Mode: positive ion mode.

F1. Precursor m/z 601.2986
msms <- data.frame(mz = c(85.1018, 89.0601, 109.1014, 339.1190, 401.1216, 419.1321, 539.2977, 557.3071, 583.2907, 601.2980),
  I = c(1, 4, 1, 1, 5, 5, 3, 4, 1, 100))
Fragments with one fitting formula: 109.1014 C8H13+, 89.0601 C4H9O2+, 85.1018 C6H13+. Commonly read as 89.0601 (polyethylene glycol unit), though other structures fit. Elutes at 384 s.

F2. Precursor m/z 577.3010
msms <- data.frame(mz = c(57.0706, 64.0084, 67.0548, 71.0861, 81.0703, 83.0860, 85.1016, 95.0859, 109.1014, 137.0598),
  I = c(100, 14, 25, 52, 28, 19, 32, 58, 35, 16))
Fragments with one fitting formula: 109.1014 C8H13+, 95.0859 C7H11+, 85.1016 C6H13+, 83.0860 C6H11+, 81.0703 C6H9+, 71.0861 C5H11+, 67.0548 C5H7+. Elutes at 379 s.

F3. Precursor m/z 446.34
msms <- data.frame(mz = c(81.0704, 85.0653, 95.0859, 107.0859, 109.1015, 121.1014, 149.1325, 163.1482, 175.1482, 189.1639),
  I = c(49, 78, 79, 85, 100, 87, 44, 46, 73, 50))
Fragments with one fitting formula: 163.1482 C12H19+, 149.1325 C11H17+, 121.1014 C9H13+, 109.1015 C8H13+, 107.0859 C8H11+, 95.0859 C7H11+, 85.0653 C5H9O+, 81.0704 C6H9+. Elutes at 377 s.

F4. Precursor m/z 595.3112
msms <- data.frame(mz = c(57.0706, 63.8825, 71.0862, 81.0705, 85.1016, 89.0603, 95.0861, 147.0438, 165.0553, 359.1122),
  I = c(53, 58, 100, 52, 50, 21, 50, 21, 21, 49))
Fragments with one fitting formula: 95.0861 C7H11+, 89.0603 C4H9O2+, 85.1016 C6H13+, 81.0705 C6H9+, 71.0862 C5H11+. Commonly read as 89.0603 (polyethylene glycol unit), though other structures fit. Elutes at 395 s.

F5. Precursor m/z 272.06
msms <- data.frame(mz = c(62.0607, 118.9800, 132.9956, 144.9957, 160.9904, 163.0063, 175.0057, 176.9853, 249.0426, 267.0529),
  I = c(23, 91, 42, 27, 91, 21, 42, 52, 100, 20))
Reads as calcium adduct ion (CaC13H14NO3+). Confidence 0.66. Elutes at 372 s.

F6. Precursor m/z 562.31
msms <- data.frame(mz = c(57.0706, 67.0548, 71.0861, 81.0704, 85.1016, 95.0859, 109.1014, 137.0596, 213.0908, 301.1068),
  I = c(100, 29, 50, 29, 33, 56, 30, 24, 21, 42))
Fragments with one fitting formula: 109.1014 C8H13+, 95.0859 C7H11+, 85.1016 C6H13+, 81.0704 C6H9+, 71.0861 C5H11+, 67.0548 C5H7+. Elutes at 384 s.

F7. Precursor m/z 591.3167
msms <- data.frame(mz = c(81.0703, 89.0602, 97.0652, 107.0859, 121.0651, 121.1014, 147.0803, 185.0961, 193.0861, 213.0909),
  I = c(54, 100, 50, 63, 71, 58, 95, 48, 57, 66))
Fragments with one fitting formula: 121.1014 C9H13+, 121.0651 C8H9O+, 107.0859 C8H11+, 97.0652 C6H9O+, 89.0602 C4H9O2+, 81.0703 C6H9+. Commonly read as 89.0602 (polyethylene glycol unit), though other structures fit. Elutes at 387 s.

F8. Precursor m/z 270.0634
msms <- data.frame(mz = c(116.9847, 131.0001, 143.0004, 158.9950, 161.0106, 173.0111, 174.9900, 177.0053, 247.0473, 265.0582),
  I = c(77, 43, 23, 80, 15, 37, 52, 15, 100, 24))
No confident match or formula. Elutes at 375 s.

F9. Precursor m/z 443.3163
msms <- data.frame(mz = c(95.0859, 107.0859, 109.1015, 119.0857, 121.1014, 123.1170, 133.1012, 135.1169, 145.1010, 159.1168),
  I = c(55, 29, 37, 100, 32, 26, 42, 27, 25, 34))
Fragments with one fitting formula: 159.1168 C12H15+, 145.1010 C11H13+, 135.1169 C10H15+, 133.1012 C10H13+, 123.1170 C9H15+, 121.1014 C9H13+, 119.0857 C9H11+, 109.1015 C8H13+, 107.0859 C8H11+, 95.0859 C7H11+. Elutes at 394 s.

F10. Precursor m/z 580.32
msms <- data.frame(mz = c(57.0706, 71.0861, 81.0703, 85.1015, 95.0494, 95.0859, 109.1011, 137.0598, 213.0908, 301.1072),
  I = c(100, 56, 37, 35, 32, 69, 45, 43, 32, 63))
Tentative composition C31H47O10+. The selected precursor is its M+1 isotope peak. Confidence 0.90. Elutes at 384 s.

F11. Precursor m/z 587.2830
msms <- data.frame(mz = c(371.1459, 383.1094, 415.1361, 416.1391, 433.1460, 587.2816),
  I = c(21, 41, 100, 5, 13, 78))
Not annotated. Elutes at 366 s.

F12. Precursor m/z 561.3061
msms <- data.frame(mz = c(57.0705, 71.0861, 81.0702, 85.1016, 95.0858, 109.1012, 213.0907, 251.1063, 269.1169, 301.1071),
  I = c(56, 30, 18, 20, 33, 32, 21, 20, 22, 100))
Fragments with one fitting formula: 109.1012 C8H13+, 95.0858 C7H11+, 85.1016 C6H13+, 81.0702 C6H9+, 71.0861 C5H11+, 57.0705 C4H9+. Elutes at 381 s.

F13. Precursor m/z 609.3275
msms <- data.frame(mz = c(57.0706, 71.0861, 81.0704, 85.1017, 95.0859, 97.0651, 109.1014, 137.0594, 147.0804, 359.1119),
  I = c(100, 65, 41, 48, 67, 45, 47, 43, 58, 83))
Fragments with one fitting formula: 109.1014 C8H13+, 97.0651 C6H9O+, 95.0859 C7H11+, 85.1017 C6H13+, 81.0704 C6H9+, 71.0861 C5H11+. Elutes at 383 s.

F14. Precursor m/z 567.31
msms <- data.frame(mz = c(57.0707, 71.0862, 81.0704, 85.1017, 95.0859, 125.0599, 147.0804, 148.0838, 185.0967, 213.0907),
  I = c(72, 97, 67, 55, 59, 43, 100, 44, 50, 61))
Fragments with one fitting formula: 125.0599 C7H9O2+, 95.0859 C7H11+, 85.1017 C6H13+, 81.0704 C6H9+, 71.0862 C5H11+. Elutes at 367 s.

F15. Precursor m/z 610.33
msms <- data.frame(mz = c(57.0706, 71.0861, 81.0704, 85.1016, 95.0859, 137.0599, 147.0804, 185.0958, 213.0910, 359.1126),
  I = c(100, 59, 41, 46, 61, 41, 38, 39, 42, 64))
Likely formula C32H48O11 ([M+H]+, ion C32H49O11+). The selected precursor is its M+1 isotope peak. Confidence 0.79. Elutes at 384 s.

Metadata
Sample origin: Euphorbiaceae
Acquired on: Q-Exactive Plus
Preparation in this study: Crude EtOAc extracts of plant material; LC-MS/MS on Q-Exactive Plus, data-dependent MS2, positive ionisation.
Material: plant crude extract
Setting: New Caledonia
Method: Q-Exactive Plus, ddMS2, positive mode
Extract: ethyl acetate
Study: New Caledonian Euphorbiaceae part2
